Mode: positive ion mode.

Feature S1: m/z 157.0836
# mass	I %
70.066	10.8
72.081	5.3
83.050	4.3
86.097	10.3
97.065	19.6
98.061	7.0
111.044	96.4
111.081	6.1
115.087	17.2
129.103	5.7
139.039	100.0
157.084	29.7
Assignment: Fragments with one fitting formula: 115.087 C5H11N2O+, 111.044 C6H7O2+, 98.061 C5H8NO+. No confident formula. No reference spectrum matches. Observed at 3.9 min.

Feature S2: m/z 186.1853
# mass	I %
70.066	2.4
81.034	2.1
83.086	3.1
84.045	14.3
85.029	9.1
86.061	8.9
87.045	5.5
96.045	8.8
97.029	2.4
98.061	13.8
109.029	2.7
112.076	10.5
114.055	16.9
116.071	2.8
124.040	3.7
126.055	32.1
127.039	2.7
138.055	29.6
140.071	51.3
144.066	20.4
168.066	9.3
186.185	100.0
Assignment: Fragments with one fitting formula: 86.061 C4H8NO+, 83.086 C6H11+. No confident formula. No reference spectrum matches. Observed at 4.0 min.

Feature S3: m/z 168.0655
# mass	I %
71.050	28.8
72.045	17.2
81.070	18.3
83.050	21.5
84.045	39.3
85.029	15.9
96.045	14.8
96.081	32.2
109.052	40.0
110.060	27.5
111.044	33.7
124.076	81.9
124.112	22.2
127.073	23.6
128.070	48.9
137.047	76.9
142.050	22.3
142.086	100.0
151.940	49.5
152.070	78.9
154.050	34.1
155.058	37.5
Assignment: Composition C8H10NO3+; not identified further. Confidence 0.98. Observed at 4.0 min.
Peaks: 155.058 C7H9NO3+•; 154.050 C7H8NO3+ (CH2 lost); 142.050 C6H8NO3+ (C2H2 lost); 137.047 C7H7NO2+•; 124.076 C7H10NO+ (CO2 lost); 111.044 C6H7O2+ (C2H3NO lost); 110.060 C6H8NO+ (C2H2O2 lost); 109.052 C6H7NO+•; 96.081 C6H10N+ (C2O3 lost); 96.045 C5H6NO+ (C3H4O2 lost); 85.029 C4H5O2+ (C4H5NO lost); 84.045 C4H6NO+ (C4H4O2 lost); 83.050 C5H7O+ (C3H3NO2 lost); 81.070 C6H9+ (C2HNO3 lost); 72.045 C3H6NO+ (C5H4O2 lost); 71.050 C4H7O+ (C4H3NO2 lost)

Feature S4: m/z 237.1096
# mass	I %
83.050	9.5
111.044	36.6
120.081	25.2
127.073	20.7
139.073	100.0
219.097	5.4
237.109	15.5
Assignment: Fragments with one fitting formula: 120.081 C8H10N+, 111.044 C6H7O2+, 83.050 C5H7O+. Ranked ion formulas (unconfirmed): C11H18NaO4+ (score 0.11, explains 60%). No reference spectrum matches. Observed at 4.0 min.

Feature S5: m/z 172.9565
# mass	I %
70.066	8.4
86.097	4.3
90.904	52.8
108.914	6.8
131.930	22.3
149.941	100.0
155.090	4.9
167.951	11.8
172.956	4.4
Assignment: Reads as inorganic or metal-containing ion. Confidence 0.80. Observed at 4.2 min.

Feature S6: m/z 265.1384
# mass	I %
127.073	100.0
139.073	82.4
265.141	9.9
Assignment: [M+H]+ of C7H12N12; a weak lead is Nc1nc(N)nc(NCNc2nc(N)nc(N)n2)n1 or something close to it. Confidence 0.51. Observed at 4.2 min.
Candidates for C7H12N12 [M+H]+, with the chance of each: 0.42 Nc1nc(N)nc(NCNc2nc(N)nc(N)n2)n1; 0.58 other

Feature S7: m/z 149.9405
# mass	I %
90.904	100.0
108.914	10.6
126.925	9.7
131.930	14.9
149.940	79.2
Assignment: Reads as inorganic or metal-containing ion. Confidence 0.80. Observed at 4.3 min.

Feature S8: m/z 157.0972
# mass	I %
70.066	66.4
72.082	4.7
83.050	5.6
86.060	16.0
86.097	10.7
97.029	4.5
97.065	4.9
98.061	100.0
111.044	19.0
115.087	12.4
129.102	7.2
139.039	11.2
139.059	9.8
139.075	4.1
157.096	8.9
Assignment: Ion C7H13N2O2+, likely [M+H]+ of C7H12N2O2; structure open. Confidence 0.88. Observed at 4.4 min.
Peaks: 129.102 C6H13N2O+ (CO lost); 115.087 C5H11N2O+ (C2H2O lost); 111.044 C6H7O2+ (CH6N2 lost); 98.061 C5H8NO+ (C2H5NO lost); 97.065 C6H9O+ (CH4N2O lost); 97.029 C5H5O2+ (C2H8N2 lost); 86.097 C5H12N+ (C2HNO2 lost); 86.060 C4H8NO+ (C3H5NO lost); 83.050 C5H7O+ (C2H6N2O lost); 72.082 C4H10N+ (C3H3NO2 lost); 70.066 C4H8N+ (C3H5NO2 lost)

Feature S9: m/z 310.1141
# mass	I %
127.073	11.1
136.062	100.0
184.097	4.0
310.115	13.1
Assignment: Fragments with one fitting formula: 136.062 C5H6N5+. Ranked ion formulas (unconfirmed): C12H16N5O5+ (score 0.11, explains 63%). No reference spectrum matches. Observed at 4.5 min.

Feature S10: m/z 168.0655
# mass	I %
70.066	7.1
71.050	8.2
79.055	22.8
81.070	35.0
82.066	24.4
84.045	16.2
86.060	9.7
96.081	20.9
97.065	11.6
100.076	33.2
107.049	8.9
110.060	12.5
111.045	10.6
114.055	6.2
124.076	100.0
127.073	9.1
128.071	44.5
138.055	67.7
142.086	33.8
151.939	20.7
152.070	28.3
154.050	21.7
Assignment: Composition C8H10NO3+; not identified further. This scan alone may not settle the call. Confidence 0.98. Observed at 4.6 min.
Peaks: 154.050 C7H8NO3+ (CH2 lost); 138.055 C7H8NO2+ (CH2O lost); 124.076 C7H10NO+ (CO2 lost); 114.055 C5H8NO2+ (C3H2O lost); 111.045 C6H7O2+ (C2H3NO lost); 110.060 C6H8NO+ (C2H2O2 lost); 107.049 C7H7O+ (CH3NO2 lost); 97.065 C6H9O+ (C2HNO2 lost); 96.081 C6H10N+ (C2O3 lost); 86.060 C4H8NO+ (C4H2O2 lost); 84.045 C4H6NO+ (C4H4O2 lost); 82.066 C5H8N+ (C3H2O3 lost); 81.070 C6H9+ (C2HNO3 lost); 79.055 C6H7+ (C2H3NO3 lost); 71.050 C4H7O+ (C4H3NO2 lost); 70.066 C4H8N+ (C4H2O3 lost)

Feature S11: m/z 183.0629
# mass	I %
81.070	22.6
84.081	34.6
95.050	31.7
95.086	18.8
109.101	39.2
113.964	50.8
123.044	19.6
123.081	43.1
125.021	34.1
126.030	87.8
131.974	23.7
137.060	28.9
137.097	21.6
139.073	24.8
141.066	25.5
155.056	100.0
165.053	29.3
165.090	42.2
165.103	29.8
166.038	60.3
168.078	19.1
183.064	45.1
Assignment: Losses from the precursor: NH3 to 166.038, H2O to 165.053, CO2 to 139.073. Fragments with one fitting formula: 141.066 C6H9N2O2+, 81.070 C6H9+. No confident formula. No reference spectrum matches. Observed at 4.7 min.

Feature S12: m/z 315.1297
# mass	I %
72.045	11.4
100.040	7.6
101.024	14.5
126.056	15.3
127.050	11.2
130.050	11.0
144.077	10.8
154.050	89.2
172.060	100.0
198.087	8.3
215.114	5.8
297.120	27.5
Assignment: Ion C12H19N4O6+, likely [M+H]+ of C12H18N4O6; structure open. Confidence 0.89. Observed at 4.7 min.
Peaks: 297.120 C12H17N4O5+ (H2O lost); 215.114 C8H15N4O3+; 198.087 C8H12N3O3+; 172.060 C7H10NO4+; 154.050 C7H8NO3+; 144.077 C5H10N3O2+; 130.050 C5H8NO3+; 127.050 C5H7N2O2+; 126.056 C6H8NO2+; 101.024 C4H5O3+; 100.040 C4H6NO2+; 72.045 C3H6NO+

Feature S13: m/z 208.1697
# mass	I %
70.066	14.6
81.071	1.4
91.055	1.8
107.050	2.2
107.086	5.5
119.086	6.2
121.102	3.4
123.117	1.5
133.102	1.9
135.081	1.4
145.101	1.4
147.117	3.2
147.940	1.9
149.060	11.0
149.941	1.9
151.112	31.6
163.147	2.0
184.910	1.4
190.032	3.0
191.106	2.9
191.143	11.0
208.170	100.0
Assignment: Ion C13H22NO+, likely [M+H]+ of C13H21NO; structure open. Confidence 0.75. Observed at 4.8 min.
Peaks: 208.170 C13H22NO+ precursor; 191.143 C13H19O+ (NH3 lost); 151.112 C10H15O+ (C3H7N lost); 147.117 C11H15+ (C2H7NO lost); 145.101 C11H13+ (C2H9NO lost); 135.081 C9H11O+ (C4H11N lost); 133.102 C10H13+ (C3H9NO lost); 123.117 C9H15+ (C4H7NO lost); 121.102 C9H13+ (C4H9NO lost); 119.086 C9H11+ (C4H11NO lost); 107.086 C8H11+; 107.050 C7H7O+; 91.055 C7H7+; 81.071 C6H9+; 70.066 C4H8N+

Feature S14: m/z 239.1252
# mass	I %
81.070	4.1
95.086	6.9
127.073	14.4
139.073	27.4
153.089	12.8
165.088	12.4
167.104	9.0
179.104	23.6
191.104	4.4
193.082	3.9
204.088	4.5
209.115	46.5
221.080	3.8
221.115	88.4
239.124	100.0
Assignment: Losses from the precursor: H2O to 221.115, CH2O to 209.115, C2H4O2 to 179.104. Fragments with one fitting formula: 95.086 C7H11+. Ranked ion formulas (unconfirmed): C11H20NaO4+ (score 0.12, explains 54%). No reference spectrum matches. Observed at 4.9 min.

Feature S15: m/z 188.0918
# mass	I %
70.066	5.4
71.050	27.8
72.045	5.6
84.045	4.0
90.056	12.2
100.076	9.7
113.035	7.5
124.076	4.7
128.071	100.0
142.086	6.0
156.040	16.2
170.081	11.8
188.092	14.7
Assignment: Ion C8H14NO4+, likely [M+H]+ of C8H13NO4; structure open. Confidence 0.73. Observed at 4.9 min.
Peaks: 188.092 C8H14NO4+ precursor; 170.081 C8H12NO3+ (H2O lost); 142.086 C7H12NO2+ (CH2O2 lost); 128.071 C6H10NO2+ (C2H4O2 lost); 124.076 C7H10NO+ (CH2O2 + H2O lost); 100.076 C5H10NO+ (C3H4O3 lost); 90.056 C3H8NO2+ (C5H6O2 lost); 84.045 C4H6NO+; 72.045 C3H6NO+; 71.050 C4H7O+; 70.066 C4H8N+

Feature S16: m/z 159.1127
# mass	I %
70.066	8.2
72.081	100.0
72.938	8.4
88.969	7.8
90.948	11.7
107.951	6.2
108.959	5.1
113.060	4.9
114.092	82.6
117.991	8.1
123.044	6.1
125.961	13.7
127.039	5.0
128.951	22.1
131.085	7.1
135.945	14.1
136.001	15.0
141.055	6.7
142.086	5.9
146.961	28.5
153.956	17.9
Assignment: Ion C7H15N2O2+, likely [M+H]+ of C7H14N2O2; structure open. Confidence 0.84. Observed at 4.9 min.
Peaks: 142.086 C7H12NO2+ (NH3 lost); 114.092 C6H12NO+ (CH3NO lost); 113.060 C6H9O2+ (CH6N2 lost); 72.081 C4H10N+ (C3H5NO2 lost); 70.066 C4H8N+ (C3H7NO2 lost)

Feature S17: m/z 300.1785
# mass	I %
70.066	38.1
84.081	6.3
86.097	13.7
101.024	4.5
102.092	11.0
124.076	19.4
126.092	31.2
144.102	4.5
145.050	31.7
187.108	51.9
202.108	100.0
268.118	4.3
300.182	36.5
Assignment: Tentative composition C15H26NO5+. Confidence 0.69. Observed at 5.0 min.
Peaks: 300.182 C15H26NO5+ precursor; 202.108 C9H16NO4+ (C6H10O lost); 145.050 C6H9O4+; 144.102 C7H14NO2+; 126.092 C7H12NO+; 124.076 C7H10NO+; 102.092 C5H12NO+; 101.024 C4H5O3+; 86.097 C5H12N+; 84.081 C5H10N+; 70.066 C4H8N+

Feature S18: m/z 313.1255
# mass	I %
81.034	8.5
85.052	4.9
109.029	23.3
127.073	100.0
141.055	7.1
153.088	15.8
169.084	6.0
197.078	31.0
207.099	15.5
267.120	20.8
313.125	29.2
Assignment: Losses from the precursor: CH2O2 to 267.120. Fragments with one fitting formula: 141.055 C7H9O3+, 109.029 C6H5O2+, 81.034 C5H5O+. Ranked ion formulas (unconfirmed): C13H22NaO7+ (score 0.25, explains 65%). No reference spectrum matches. Observed at 5.0 min.

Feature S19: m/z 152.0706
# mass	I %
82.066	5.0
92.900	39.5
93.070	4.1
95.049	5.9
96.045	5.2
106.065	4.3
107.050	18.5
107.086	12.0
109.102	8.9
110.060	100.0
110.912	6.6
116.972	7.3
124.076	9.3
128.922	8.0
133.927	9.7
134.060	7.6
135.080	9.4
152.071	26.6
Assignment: Composition C8H10NO2+; not identified further. This scan alone may not settle the call. Confidence 0.98. Observed at 5.2 min.
Peaks: 152.071 C8H10NO2+ precursor; 134.060 C8H8NO+ (H2O lost); 124.076 C7H10NO+ (CO lost); 110.060 C6H8NO+ (C2H2O lost); 107.050 C7H7O+ (CH3NO lost); 106.065 C7H8N+ (CH2O2 lost); 96.045 C5H6NO+ (C3H4O lost); 95.049 C6H7O+ (C2H3NO lost); 93.070 C7H9+ (CHNO2 lost); 82.066 C5H8N+ (C3H2O2 lost)
Candidates for C8H9NO2 [M+H]+, with the chance of each: 0.08 Acetaminophen, CC(=O)Nc1ccc(O)cc1; 0.03 1,2,3,6-Tetrahydrophthalimide, O=C1NC(=O)C2CC=CCC12; 0.89 other

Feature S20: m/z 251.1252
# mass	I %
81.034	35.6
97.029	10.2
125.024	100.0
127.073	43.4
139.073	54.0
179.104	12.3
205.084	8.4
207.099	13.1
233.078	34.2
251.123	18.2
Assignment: Tentative composition C12H20NaO4+. Confidence 0.63. Observed at 5.3 min.
Peaks: 251.123 C12H20NaO4+ precursor; 207.099 C10H16NaO3+ (C2H4O lost); 205.084 C10H14NaO3+ (C2H6O lost); 179.104 C9H16NaO2+ (C3H4O2 lost); 139.073 C6H12NaO2+; 127.073 C5H12NaO2+; 125.024 C6H5O3+; 97.029 C5H5O2+; 81.034 C5H5O+

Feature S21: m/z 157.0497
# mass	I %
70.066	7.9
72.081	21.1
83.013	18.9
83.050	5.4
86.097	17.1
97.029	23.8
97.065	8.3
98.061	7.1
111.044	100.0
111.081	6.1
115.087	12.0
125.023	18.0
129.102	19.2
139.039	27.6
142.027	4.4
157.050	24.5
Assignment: Losses from the precursor: H2O to 139.039, CH4O to 125.023, CH2O2 to 111.044, C2H4O2 to 97.029. Fragments with one fitting formula: 139.039 C7H7O3+, 125.023 C6H5O3+, 111.044 C6H7O2+, 97.065 C6H9O+, 97.029 C5H5O2+, 83.050 C5H7O+, 83.013 C4H3O2+. No confident formula. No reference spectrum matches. Observed at 5.3 min.

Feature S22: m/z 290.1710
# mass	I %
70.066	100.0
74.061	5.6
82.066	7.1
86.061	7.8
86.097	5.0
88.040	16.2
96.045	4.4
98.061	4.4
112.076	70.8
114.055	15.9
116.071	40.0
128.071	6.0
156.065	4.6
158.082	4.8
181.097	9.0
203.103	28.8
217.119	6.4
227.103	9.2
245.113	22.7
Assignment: Tentative composition C12H24N3O5+. Confidence 0.71. Observed at 5.3 min.
Peaks: 245.113 C10H17N2O5+ (C2H7N lost); 227.103 C10H15N2O4+ (C2H9NO lost); 217.119 C9H17N2O4+ (C3H7NO lost); 203.103 C8H15N2O4+ (C4H9NO lost); 181.097 C9H13N2O2+; 158.082 C7H12NO3+; 156.065 C7H10NO3+; 128.071 C6H10NO2+; 116.071 C5H10NO2+; 114.055 C5H8NO2+; 112.076 C6H10NO+; 98.061 C5H8NO+; 96.045 C5H6NO+; 88.040 C3H6NO2+; 86.097 C5H12N+; 86.061 C4H8NO+; 82.066 C5H8N+; 74.061 C3H8NO+; 70.066 C4H8N+

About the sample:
Organisms in the study include: Fungi, Bacteria, Eukaryota
Preparation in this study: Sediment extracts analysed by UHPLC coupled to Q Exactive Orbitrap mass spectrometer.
Sample: method: UHPLC Q Exactive Orbitrap; material: ocean sediment
Title: Ocean Sediments
Keywords: Ocean sediments, marine metabolites
